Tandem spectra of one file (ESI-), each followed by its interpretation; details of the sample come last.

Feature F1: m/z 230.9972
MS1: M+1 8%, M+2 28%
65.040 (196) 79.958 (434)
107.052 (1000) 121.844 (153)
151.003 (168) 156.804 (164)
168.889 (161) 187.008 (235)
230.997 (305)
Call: Likely 3-Hydroxyphenylaceitic acid sulfate, O=C(O)Cc1cccc(OS(=O)(=O)O)c1 (C8H8O6S, [M-H]-). Confidence 0.76. Observed at 295 s. CE 53.
Structure candidates for C8H8O6S [M-H]-, most likely first: 3-Hydroxyphenylaceitic acid sulfate, O=C(O)Cc1cccc(OS(=O)(=O)O)c1: 0.76 | none of these: 0.24
Peak formulas, by exact mass: 65.040 = C5H5- | 107.052 = C7H7O- | 187.008 = C7H7O4S- (loss of CO2) | 230.997 = precursor

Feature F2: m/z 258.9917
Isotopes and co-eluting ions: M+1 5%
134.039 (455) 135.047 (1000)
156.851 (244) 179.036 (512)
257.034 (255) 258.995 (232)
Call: Likely formula C9H8O7S ([M-H]-, ion C9H7O7S-). Observed at 288 s. CE 53.

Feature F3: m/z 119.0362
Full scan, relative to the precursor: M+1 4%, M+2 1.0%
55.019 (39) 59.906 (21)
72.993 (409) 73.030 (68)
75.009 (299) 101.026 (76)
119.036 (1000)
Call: Mass differences fit H2O to 101.026. Observed at 291 s. CE 53.

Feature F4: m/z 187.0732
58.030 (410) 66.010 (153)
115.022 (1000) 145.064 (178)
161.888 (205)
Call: Not annotated. The spectrum may be mixed. Observed at 298 s. CE 53.

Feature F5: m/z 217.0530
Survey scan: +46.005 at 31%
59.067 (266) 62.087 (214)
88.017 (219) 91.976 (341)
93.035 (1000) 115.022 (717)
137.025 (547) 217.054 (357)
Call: Ranked ion formulas (unconfirmed): C9H13O4S-, score 0.40. Observed at 301 s. CE 53.

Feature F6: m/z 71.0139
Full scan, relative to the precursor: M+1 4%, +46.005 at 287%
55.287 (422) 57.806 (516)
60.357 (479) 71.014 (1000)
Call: Tentative composition C3H3O2-. Another ion of the same compound would help confirm this. Much of the strong signal is not assigned to this ion. Observed at 298 s. CE 53.

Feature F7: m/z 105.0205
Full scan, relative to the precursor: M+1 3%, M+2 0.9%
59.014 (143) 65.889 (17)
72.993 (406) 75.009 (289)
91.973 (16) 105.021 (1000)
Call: Unknown. Observed at 291 s. CE 53.

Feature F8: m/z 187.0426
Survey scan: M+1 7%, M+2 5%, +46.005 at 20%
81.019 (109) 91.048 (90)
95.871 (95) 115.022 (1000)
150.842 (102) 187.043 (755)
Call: Ranked ion formulas (unconfirmed): C8H11O3S-, score 0.38. Observed at 288 s. CE 53.

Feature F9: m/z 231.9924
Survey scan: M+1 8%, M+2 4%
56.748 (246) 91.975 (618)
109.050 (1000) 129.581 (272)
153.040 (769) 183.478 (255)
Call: The ion is C7H6NO6S-. A better scan would help confirm this. Much of the strong signal is not assigned to this ion. Observed at 285 s. CE 53.

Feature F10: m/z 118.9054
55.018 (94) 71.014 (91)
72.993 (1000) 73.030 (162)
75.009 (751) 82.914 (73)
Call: Unknown. The spectrum may be mixed. Observed at 305 s. CE 53.

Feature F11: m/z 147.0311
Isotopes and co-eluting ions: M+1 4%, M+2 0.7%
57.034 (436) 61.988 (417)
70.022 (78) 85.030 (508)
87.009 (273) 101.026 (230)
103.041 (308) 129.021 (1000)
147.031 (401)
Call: Mass differences fit H2O to 129.021, CO2 to 103.041, CH2O2 to 101.026, C2H4O2 to 87.009. Observed at 304 s. CE 53.

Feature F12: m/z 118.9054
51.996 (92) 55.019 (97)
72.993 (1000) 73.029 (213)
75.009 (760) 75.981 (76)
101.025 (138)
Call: Not annotated. The spectrum may be mixed. Observed at 281 s. CE 53.

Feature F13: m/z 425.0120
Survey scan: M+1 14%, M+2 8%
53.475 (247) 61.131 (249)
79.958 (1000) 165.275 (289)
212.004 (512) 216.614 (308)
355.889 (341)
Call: Tentative composition C16H13N2O8S2-. A better scan would help confirm this. Confidence 0.82. Observed at 294 s. CE 53.
Peak formulas, by exact mass: 212.004 = C8H6NO4S-

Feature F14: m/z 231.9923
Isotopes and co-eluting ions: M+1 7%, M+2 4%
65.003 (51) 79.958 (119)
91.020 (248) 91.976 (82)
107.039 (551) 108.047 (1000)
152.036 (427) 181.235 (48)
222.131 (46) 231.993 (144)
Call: Likely formula C7H7NO6S ([M-H]-, ion C7H6NO6S-). Observed at 294 s. CE 53.

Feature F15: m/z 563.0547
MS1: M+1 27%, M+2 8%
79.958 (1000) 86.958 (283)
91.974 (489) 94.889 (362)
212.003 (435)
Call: Reads as inorganic or metal-containing ion. Confidence 0.65. Observed at 284 s. CE 53.

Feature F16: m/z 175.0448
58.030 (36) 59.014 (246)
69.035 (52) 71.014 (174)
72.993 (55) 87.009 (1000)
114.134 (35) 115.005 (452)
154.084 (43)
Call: Not annotated. The spectrum may be mixed. Observed at 301 s. CE 53.

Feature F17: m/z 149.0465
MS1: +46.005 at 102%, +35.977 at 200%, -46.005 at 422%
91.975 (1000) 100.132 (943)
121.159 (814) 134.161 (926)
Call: Tentative composition C6H5N4O-. Much of the strong signal is not assigned to this ion. Observed at 301 s. CE 53.

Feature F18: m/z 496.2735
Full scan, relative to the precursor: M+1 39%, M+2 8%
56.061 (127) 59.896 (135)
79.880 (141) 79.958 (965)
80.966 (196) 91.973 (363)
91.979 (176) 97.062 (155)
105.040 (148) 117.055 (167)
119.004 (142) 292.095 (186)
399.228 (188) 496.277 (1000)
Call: Tentative composition C26H42NO6S-. A better scan would help confirm this. Observed at 285 s. CE 53.

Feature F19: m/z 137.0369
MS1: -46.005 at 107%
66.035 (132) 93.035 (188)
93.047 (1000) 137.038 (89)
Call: Tentative composition C6H5N2O2-. Confidence 0.81. Observed at 285 s. CE 53.
Peak formulas, by exact mass: 66.035 = C4H4N- (loss of C2HNO2) | 93.047 = C5H5N2- (loss of CO2)

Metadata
Sample origin: Rattus norvegicus
Acquired on: Thermo Q Exactive Orbitrap
Preparation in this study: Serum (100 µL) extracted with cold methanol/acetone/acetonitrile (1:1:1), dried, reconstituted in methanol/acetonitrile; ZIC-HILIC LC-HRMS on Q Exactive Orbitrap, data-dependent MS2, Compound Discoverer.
Sample metadata: health: control (group housed); material: serum; dose: 15 mg/kg/day; time: 3 weeks treatment; treatment: fluoxetine
Data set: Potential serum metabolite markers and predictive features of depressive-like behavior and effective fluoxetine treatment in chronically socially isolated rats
